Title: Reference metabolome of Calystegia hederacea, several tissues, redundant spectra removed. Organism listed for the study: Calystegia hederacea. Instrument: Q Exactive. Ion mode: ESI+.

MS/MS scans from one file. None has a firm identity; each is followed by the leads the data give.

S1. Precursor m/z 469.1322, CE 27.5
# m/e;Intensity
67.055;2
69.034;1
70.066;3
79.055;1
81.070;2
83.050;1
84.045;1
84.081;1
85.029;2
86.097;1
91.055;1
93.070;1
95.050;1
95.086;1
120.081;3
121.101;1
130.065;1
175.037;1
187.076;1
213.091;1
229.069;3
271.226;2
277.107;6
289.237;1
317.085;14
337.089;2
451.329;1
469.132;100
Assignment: By mass alone: 130.065 C9H8N+, 121.101 C9H13+, 120.081 C8H10N+, 95.086 C7H11+, 95.050 C6H7O+, 93.070 C7H9+, 91.055 C7H7+, 86.097 C5H12N+, 85.029 C4H5O2+, 84.081 C5H10N+, 84.045 C4H6NO+, 83.050 C5H7O+, 81.070 C6H9+, 79.055 C6H7+, 69.034 C4H5O+. No confident formula. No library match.

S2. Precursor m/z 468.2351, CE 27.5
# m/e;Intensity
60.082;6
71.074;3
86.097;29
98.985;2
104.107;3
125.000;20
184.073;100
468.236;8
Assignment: Tentatively the lipid LPC 12:2;O2 (C20H38NO9P, [M+H]+).
Assigned peaks: 468.236 C20H39NO9P+ precursor; 184.073 C5H15NO4P+; 125.000 C2H6O4P+; 86.097 C5H12N+; 60.082 C3H10N+

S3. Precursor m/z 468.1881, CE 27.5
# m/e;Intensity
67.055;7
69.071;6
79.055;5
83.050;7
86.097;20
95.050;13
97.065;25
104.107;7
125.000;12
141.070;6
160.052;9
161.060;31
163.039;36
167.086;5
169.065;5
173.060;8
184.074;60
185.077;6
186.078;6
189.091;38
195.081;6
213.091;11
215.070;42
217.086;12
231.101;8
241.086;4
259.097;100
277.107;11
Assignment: By mass alone: 141.070 C11H9+, 104.107 C5H14NO+, 97.065 C6H9O+, 95.050 C6H7O+, 86.097 C5H12N+, 83.050 C5H7O+, 79.055 C6H7+. Formula candidates: C22H30NO10+ (score 0.16, explains 90%). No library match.

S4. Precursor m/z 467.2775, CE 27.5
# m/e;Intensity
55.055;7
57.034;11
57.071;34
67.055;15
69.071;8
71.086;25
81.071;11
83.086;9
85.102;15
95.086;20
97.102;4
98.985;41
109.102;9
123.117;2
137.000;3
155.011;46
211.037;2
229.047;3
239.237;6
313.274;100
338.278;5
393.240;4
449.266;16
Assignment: Ion formula probably C22H44O8P+. Likely class: Glycerophospholipids.
Assigned peaks: 449.266 C22H42O7P+ (H2O lost); 313.274 C19H37O3+; 239.237 C16H31O+; 155.011 C3H8O5P+; 109.102 C8H13+; 98.985 H4O4P+; 97.102 C7H13+; 95.086 C7H11+; 85.102 C6H13+; 83.086 C6H11+; 81.071 C6H9+; 71.086 C5H11+; 69.071 C5H9+; 67.055 C5H7+; 57.071 C4H9+; 57.034 C3H5O+; 55.055 C4H7+

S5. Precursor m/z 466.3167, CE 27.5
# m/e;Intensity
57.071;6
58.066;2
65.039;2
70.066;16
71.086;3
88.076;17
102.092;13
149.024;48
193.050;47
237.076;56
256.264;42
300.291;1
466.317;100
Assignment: Formula candidates: C26H44NO6+ (score 0.84, explains 77%). Assuming C26H44NO6+: fragments: 256.264 C16H34NO+, 237.076 C12H13O5+, 193.050 C10H9O4+, 149.024 C8H5O3+, 102.092 C5H12NO+, 88.076 C4H10NO+, 71.086 C5H11+, 70.066 C4H8N+, 57.071 C4H9+. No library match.

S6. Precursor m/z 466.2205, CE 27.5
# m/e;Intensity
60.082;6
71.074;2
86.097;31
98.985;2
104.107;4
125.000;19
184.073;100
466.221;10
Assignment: Ion formula probably C20H37NO9P+.
Assigned peaks: 466.221 C20H37NO9P+ precursor; 184.073 C5H15NO4P+; 125.000 C2H6O4P+; 86.097 C5H12N+; 60.082 C3H10N+

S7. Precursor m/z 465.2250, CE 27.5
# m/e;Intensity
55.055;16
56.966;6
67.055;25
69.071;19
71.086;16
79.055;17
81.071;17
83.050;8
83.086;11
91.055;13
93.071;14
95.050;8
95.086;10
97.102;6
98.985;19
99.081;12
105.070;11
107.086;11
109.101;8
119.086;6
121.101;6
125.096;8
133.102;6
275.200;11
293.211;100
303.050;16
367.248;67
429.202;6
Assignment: Precursor loses H3PO4 to 367.248. Formula candidates: C21H38O9P+ (score 0.87, explains 71%). If right, neutral C21H37O9P, [M+H]+. Assuming C21H38O9P+: assigned ions: 367.248 C21H35O5+, 293.211 C18H29O3+, 133.102 C10H13+, 125.096 C8H13O+, 121.101 C9H13+, 119.086 C9H11+, 109.101 C8H13+, 107.086 C8H11+, 105.070 C8H9+, 99.081 C6H11O+, 98.985 H4O4P+, 97.102 C7H13+, 95.086 C7H11+, 95.050 C6H7O+, 93.071 C7H9+, 91.055 C7H7+, 83.086 C6H11+, 83.050 C5H7O+, 81.071 C6H9+, 79.055 C6H7+, 71.086 C5H11+, 69.071 C5H9+, 67.055 C5H7+, 55.055 C4H7+. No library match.

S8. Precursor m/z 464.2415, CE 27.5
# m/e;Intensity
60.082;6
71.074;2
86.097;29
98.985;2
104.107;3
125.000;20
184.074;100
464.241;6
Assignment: Formula candidates: C21H39NO8P+ (score 0.84, explains 82%). If right, neutral C21H38NO8P, [M+H]+. Assuming C21H39NO8P+: fragment formulas: 184.074 C5H15NO4P+, 125.000 C2H6O4P+, 86.097 C5H12N+, 60.082 C3H10N+. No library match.

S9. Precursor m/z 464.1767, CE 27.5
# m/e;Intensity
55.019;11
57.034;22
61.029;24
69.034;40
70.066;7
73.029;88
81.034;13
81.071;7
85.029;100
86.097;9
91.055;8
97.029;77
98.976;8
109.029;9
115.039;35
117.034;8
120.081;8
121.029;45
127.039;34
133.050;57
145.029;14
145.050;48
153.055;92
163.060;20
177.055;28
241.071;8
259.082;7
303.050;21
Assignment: [M+NH4]+ of C19H26O12; a weak lead is Gaultherin, COC(=O)c1ccccc1OC1OC(COC2OCC(O)C(O)C2O)C(O)C(O)C1O or something close to it. Likely class: Organooxygen compounds.
Assigned peaks: 259.082 C11H15O7+; 241.071 C11H13O6+; 177.055 C10H9O3+; 163.060 C6H11O5+; 153.055 C8H9O3+; 145.050 C6H9O4+; 145.029 C9H5O2+; 133.050 C5H9O4+; 127.039 C6H7O3+; 121.029 C7H5O2+; 117.034 C8H5O+; 115.039 C5H7O3+; 109.029 C6H5O2+; 97.029 C5H5O2+; 91.055 C7H7+; 85.029 C4H5O2+; 81.071 C6H9+; 81.034 C5H5O+; 73.029 C3H5O2+; 69.034 C4H5O+; 61.029 C2H5O2+; 57.034 C3H5O+; 55.019 C3H3O+
Ranked candidates for C19H26O12 [M+NH4]+: Gaultherin, COC(=O)c1ccccc1OC1OC(COC2OCC(O)C(O)C2O)C(O)C(O)C1O, p=0.64; none of these, p=0.36

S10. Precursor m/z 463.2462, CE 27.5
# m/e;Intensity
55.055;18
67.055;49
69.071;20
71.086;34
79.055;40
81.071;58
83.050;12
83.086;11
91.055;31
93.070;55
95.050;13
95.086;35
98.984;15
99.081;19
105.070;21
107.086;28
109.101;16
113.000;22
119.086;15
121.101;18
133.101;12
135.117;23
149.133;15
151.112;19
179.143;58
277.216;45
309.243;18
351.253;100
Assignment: Formula candidates: C22H40O8P+ (score 0.51, explains 86%). If right, neutral C22H39O8P, [M+H]+. Assuming C22H40O8P+: assigned ions: 351.253 C21H35O4+, 309.243 C19H33O3+, 277.216 C18H29O2+, 179.143 C12H19O+, 151.112 C10H15O+, 149.133 C11H17+, 135.117 C10H15+, 133.101 C10H13+, 121.101 C9H13+, 119.086 C9H11+, 113.000 CH6O4P+, 109.101 C8H13+, 107.086 C8H11+, 105.070 C8H9+, 99.081 C6H11O+, 98.984 H4O4P+, 95.086 C7H11+, 95.050 C6H7O+, 93.070 C7H9+, 91.055 C7H7+, 83.086 C6H11+, 83.050 C5H7O+, 81.071 C6H9+, 79.055 C6H7+, 71.086 C5H11+, 69.071 C5H9+, 67.055 C5H7+, 55.055 C4H7+. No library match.

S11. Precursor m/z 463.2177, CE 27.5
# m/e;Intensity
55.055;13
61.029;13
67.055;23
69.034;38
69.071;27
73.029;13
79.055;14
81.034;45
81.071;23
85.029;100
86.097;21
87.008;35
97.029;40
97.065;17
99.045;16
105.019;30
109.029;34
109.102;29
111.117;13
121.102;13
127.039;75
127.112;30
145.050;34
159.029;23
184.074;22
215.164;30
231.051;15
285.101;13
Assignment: By mass alone: 127.112 C8H15O+, 127.039 C6H7O3+, 121.102 C9H13+, 111.117 C8H15+, 109.102 C8H13+, 109.029 C6H5O2+, 105.019 C3H5O4+, 99.045 C5H7O2+, 97.065 C6H9O+, 97.029 C5H5O2+, 87.008 C3H3O3+, 86.097 C5H12N+, 85.029 C4H5O2+, 81.071 C6H9+, 81.034 C5H5O+, 79.055 C6H7+. No confident formula. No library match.

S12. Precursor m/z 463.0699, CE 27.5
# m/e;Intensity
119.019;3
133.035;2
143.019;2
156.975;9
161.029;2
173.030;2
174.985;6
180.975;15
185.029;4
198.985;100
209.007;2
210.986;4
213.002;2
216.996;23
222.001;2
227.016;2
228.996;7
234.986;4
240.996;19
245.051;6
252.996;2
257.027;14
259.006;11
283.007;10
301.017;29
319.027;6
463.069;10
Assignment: Precursor loses C6H10O5 to 301.017. Formula candidates: C15H20NaO15+ (score 0.23, explains 95%). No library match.

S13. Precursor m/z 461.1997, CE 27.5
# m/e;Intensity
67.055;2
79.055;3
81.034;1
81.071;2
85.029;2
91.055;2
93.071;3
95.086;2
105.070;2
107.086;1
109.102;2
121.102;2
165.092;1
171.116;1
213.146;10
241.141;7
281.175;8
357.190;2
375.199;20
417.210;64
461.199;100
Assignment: Precursor loses C3H2O3 to 375.199. Formula candidates: C19H34NaO11+ (score 0.53, explains 94%). If right, neutral C19H34O11, [M+Na]+. Assuming C19H34NaO11+: assigned ions: 417.210 C18H34NaO9+, 375.199 C16H32NaO8+, 281.175 C16H25O4+, 241.141 C11H22NaO4+, 213.146 C10H22NaO3+, 93.071 C7H9+, 79.055 C6H7+. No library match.

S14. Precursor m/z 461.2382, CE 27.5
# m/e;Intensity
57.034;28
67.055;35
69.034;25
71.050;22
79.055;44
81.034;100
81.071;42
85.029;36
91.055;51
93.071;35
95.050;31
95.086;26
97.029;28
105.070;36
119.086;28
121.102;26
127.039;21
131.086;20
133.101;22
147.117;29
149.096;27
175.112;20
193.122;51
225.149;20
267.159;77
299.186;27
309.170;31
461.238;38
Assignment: Ion formula probably C22H37O10+.
Assigned peaks: 461.238 C22H37O10+ precursor; 309.170 C17H25O5+; 299.186 C16H27O5+; 267.159 C15H23O4+; 225.149 C13H21O3+; 193.122 C12H17O2+; 175.112 C12H15O+; 149.096 C10H13O+; 147.117 C11H15+; 133.101 C10H13+; 131.086 C10H11+; 127.039 C6H7O3+; 121.102 C9H13+; 119.086 C9H11+; 105.070 C8H9+; 97.029 C5H5O2+; 95.086 C7H11+; 95.050 C6H7O+; 93.071 C7H9+; 91.055 C7H7+; 85.029 C4H5O2+; 81.071 C6H9+; 81.034 C5H5O+; 79.055 C6H7+; 71.050 C4H7O+; 69.034 C4H5O+; 67.055 C5H7+; 57.034 C3H5O+

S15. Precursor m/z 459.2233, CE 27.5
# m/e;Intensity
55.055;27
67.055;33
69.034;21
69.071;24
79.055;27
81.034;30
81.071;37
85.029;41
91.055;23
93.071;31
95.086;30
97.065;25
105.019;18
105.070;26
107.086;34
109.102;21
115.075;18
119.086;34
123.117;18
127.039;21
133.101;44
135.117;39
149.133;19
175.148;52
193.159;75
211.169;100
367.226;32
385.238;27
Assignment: C22H35O10+; most likely C22H34O10 as [M+H]+. No structure assigned.
Assigned peaks: 211.169 C13H23O2+; 193.159 C13H21O+; 175.148 C13H19+; 149.133 C11H17+; 135.117 C10H15+; 133.101 C10H13+; 127.039 C6H7O3+; 123.117 C9H15+; 119.086 C9H11+; 115.075 C6H11O2+; 109.102 C8H13+; 107.086 C8H11+; 105.070 C8H9+; 105.019 C3H5O4+; 97.065 C6H9O+; 95.086 C7H11+; 93.071 C7H9+; 91.055 C7H7+; 85.029 C4H5O2+; 81.071 C6H9+; 81.034 C5H5O+; 79.055 C6H7+; 69.071 C5H9+; 69.034 C4H5O+; 67.055 C5H7+; 55.055 C4H7+
Ranked candidates for C22H34O10 [M+H]+: CC1=CC(=O)CC(C)(C)C1CCC(C)OC1OC(COC(=O)CC(=O)O)C(O)C(O)C1O, p=0.28; CC(=O)C=CC1C(C)CC(OC2OC(COC(=O)CC(=O)O)C(O)C(O)C2O)CC1(C)C (in silico), p=0.03; none of these, p=0.69

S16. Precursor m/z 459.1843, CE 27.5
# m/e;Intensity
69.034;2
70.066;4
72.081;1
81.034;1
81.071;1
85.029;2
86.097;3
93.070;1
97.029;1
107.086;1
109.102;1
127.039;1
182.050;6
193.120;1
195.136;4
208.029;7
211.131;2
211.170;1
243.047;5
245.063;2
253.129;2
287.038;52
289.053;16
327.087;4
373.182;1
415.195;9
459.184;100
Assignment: Precursor loses CO2 to 415.195. By mass alone: 86.097 C5H12N+. No confident formula. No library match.

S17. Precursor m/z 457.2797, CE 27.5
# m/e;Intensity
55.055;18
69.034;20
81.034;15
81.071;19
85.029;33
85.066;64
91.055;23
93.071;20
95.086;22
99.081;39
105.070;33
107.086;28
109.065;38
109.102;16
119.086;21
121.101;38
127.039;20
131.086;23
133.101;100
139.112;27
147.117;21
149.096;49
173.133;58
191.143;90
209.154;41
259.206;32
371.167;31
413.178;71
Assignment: By mass alone: 173.133 C13H17+, 149.096 C10H13O+, 147.117 C11H15+, 139.112 C9H15O+, 133.101 C10H13+, 131.086 C10H11+, 127.039 C6H7O3+, 121.101 C9H13+, 119.086 C9H11+, 109.102 C8H13+, 109.065 C7H9O+, 107.086 C8H11+, 105.070 C8H9+, 99.081 C6H11O+, 95.086 C7H11+, 93.071 C7H9+, 91.055 C7H7+, 85.066 C5H9O+, 85.029 C4H5O2+, 81.071 C6H9+. No confident formula. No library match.

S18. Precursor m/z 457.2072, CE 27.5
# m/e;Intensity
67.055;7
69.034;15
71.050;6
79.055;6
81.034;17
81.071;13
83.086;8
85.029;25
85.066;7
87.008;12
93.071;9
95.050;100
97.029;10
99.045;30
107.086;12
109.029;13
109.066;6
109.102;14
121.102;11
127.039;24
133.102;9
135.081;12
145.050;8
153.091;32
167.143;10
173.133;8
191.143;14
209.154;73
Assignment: C22H33O10+; most likely C22H32O10 as [M+H]+. No structure assigned.
Assigned peaks: 209.154 C13H21O2+; 191.143 C13H19O+; 173.133 C13H17+; 167.143 C11H19O+; 153.091 C9H13O2+; 145.050 C6H9O4+; 135.081 C9H11O+; 133.102 C10H13+; 127.039 C6H7O3+; 121.102 C9H13+; 109.102 C8H13+; 109.066 C7H9O+; 109.029 C6H5O2+; 107.086 C8H11+; 99.045 C5H7O2+; 97.029 C5H5O2+; 95.050 C6H7O+; 93.071 C7H9+; 87.008 C3H3O3+; 85.066 C5H9O+; 85.029 C4H5O2+; 83.086 C6H11+; 81.071 C6H9+; 81.034 C5H5O+; 79.055 C6H7+; 71.050 C4H7O+; 69.034 C4H5O+; 67.055 C5H7+
Ranked candidates for C22H32O10 [M+H]+: CC1=CC(=O)CC(C)(C)C1C=CC(C)OC1OC(COC(=O)CC(=O)O)C(O)C(O)C1O (in silico), p=0.11; none of these, p=0.89

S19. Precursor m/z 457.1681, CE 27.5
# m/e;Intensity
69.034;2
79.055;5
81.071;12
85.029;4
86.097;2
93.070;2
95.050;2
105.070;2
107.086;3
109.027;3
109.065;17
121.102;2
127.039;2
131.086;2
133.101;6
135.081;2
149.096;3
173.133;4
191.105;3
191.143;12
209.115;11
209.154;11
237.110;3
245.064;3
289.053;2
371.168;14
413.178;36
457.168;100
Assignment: Ion formula probably C19H30NaO11+.
Assigned peaks: 457.168 C19H30NaO11+ precursor; 413.178 C18H30NaO9+ (CO2 lost); 371.168 C16H28NaO8+ (C3H2O3 lost); 289.053 C9H14NaO9+; 245.064 C8H14NaO7+; 237.110 C11H18NaO4+; 209.154 C13H21O2+; 209.115 C10H18NaO3+; 191.143 C13H19O+; 191.105 C10H16NaO2+; 173.133 C13H17+; 149.096 C10H13O+; 135.081 C9H11O+; 133.101 C10H13+; 131.086 C10H11+; 127.039 C6H7O3+; 121.102 C9H13+; 109.065 C7H9O+; 107.086 C8H11+; 105.070 C8H9+; 95.050 C6H7O+; 93.070 C7H9+; 85.029 C4H5O2+; 81.071 C6H9+; 79.055 C6H7+; 69.034 C4H5O+
